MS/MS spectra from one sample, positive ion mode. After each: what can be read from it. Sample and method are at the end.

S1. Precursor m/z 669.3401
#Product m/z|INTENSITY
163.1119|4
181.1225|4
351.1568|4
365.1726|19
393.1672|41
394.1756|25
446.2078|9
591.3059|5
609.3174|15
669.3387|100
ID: Formula candidates: C40H44F3N4O2+, score 0.86; C39H50NaO8+, score 0.08. Top candidate: [M+H]+ of C40H43F3N4O2. Under C40H44F3N4O2+: peaks explained: 446.2078 C29H27F3N+, 394.1756 C20H23F3N3O2+, 393.1672 C25H23F2O2+, 181.1225 C11H17O2+, 163.1119 C11H15O+. Retention time: 643 s.

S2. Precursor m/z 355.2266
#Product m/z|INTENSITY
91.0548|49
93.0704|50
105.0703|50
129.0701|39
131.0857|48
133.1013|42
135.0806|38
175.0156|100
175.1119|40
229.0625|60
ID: The ion is C23H31O3+. Estimated probability 1.00. Retention time: 644 s.
Assigned peaks: 91.0548 = C7H7+ | 93.0704 = C7H9+ | 105.0703 = C8H9+ | 129.0701 = C10H9+ | 131.0857 = C10H11+ | 133.1013 = C10H13+ | 135.0806 = C9H11O+ | 175.1119 = C12H15O+

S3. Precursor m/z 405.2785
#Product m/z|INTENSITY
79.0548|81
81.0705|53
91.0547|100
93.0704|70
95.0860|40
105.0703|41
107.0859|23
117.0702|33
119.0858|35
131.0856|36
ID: Formula candidates: C28H37O2+, score 0.89. Under C28H37O2+: assigned ions: 131.0856 C10H11+, 119.0858 C9H11+, 117.0702 C9H9+, 107.0859 C8H11+, 105.0703 C8H9+, 95.0860 C7H11+, 93.0704 C7H9+, 91.0547 C7H7+, 81.0705 C6H9+, 79.0548 C6H7+. Retention time: 648 s.

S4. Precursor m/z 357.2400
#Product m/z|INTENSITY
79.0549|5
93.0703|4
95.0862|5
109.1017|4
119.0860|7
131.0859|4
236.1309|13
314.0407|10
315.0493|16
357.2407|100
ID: C21H34NaO3+; most likely C21H34O3 as [M+Na]+. No structure assigned. Another ion of the same compound would help confirm this. Estimated probability 0.84. Retention time: 661 s.
Assigned peaks: 79.0549 = C6H7+ | 93.0703 = C7H9+ | 95.0862 = C7H11+ | 109.1017 = C8H13+ | 119.0860 = C9H11+ | 131.0859 = C10H11+ | 357.2407 = C21H34NaO3+ precursor

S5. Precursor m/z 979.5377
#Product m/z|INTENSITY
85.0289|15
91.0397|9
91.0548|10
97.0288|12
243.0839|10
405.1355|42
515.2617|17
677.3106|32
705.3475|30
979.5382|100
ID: Low-mass fragments fit 97.0288 C5H5O2+, 91.0548 C7H7+, 85.0289 C4H5O2+. Retention time: 676 s.

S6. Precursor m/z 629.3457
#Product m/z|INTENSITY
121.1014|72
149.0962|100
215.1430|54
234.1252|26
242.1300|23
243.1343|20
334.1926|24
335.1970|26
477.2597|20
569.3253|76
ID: Losses from the precursor: C2H4O2 to 569.3253. Low-mass fragments fit 149.0962 C10H13O+, 121.1014 C9H13+. Retention time: 676 s.

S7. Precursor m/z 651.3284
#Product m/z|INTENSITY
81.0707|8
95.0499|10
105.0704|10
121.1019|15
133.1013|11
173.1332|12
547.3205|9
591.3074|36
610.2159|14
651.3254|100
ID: Losses from the precursor: C2H4O2 to 591.3074. Low-mass fragments fit 173.1332 C13H17+, 133.1013 C10H13+, 121.1019 C9H13+, 105.0704 C8H9+. Retention time: 681 s.

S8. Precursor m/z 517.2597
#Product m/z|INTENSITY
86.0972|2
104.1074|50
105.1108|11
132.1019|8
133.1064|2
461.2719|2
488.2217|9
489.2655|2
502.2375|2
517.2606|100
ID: Formula candidates: C20H41N2O13+, score 0.47; C33H33N4O2+, score 0.20. Low-mass fragments fit 132.1019 C6H14NO2+, 104.1074 C5H14NO+. Retention time: 693 s.

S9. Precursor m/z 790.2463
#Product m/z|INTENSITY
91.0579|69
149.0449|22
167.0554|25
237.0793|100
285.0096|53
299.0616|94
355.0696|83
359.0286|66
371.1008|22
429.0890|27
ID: Low-mass fragments fit 149.0449 C5H9O5+. Retention time: 726 s.

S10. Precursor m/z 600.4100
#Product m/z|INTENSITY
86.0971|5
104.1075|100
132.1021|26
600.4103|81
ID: Formula candidates: C32H58NO9+, score 0.76. Low-mass fragments fit 132.1021 C6H14NO2+, 104.1075 C5H14NO+, 86.0971 C5H12N+. Retention time: 727 s.

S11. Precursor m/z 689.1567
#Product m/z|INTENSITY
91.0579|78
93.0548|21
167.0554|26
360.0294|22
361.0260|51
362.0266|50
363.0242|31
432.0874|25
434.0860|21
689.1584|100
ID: Low-mass fragments fit 93.0548 C3H9O3+. Retention time: 734 s.

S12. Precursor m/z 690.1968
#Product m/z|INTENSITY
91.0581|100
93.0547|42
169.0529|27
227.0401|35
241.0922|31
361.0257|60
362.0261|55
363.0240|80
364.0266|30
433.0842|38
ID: Low-mass fragments fit 93.0547 C3H9O3+. Retention time: 736 s.

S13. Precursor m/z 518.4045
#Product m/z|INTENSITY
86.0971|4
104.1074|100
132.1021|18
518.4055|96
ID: [M+H]+ of C28H55NO7; a weak lead is LDGCC 18:0, CCCCCCCCCCCCCCCCCC(=O)OCC(O)COC(OCC[N+](C)(C)C)C(=O)[O-] or something close to it. Estimated probability 0.51. Retention time: 743 s.
Assigned peaks: 86.0971 = C5H12N+ | 104.1074 = C5H14NO+ | 132.1021 = C6H14NO2+ | 518.4055 = C28H56NO7+ precursor
Possible structures for C28H55NO7 [M+H]+ (probability): LDGCC 18:0, CCCCCCCCCCCCCCCCCC(=O)OCC(O)COC(OCC[N+](C)(C)C)C(=O)[O-] 0.30 | not listed 0.70

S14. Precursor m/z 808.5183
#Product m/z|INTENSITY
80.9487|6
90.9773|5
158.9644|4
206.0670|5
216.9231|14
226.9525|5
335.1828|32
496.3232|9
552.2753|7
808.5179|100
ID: No confident match or formula. Retention time: 784 s.

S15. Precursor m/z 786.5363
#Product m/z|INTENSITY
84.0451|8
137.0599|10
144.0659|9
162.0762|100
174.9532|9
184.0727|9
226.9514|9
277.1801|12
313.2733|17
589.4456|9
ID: Low-mass fragments fit 162.0762 C6H12NO4+, 144.0659 C6H10NO3+, 84.0451 C4H6NO+. Retention time: 784 s.

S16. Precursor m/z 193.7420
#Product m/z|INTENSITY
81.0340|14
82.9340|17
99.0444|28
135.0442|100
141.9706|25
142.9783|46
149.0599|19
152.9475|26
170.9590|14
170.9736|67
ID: Not annotated. Retention time: 888 s.

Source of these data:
Study organism: Lingulodinium
Acquired on: Q Exactive
Study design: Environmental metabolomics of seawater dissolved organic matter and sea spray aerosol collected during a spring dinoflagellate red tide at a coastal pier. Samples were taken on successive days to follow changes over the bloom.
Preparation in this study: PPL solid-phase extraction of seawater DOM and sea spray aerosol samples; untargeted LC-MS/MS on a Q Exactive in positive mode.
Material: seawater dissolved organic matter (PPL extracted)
Method: positive mode
Setting: coastal pier, red tide bloom
Title: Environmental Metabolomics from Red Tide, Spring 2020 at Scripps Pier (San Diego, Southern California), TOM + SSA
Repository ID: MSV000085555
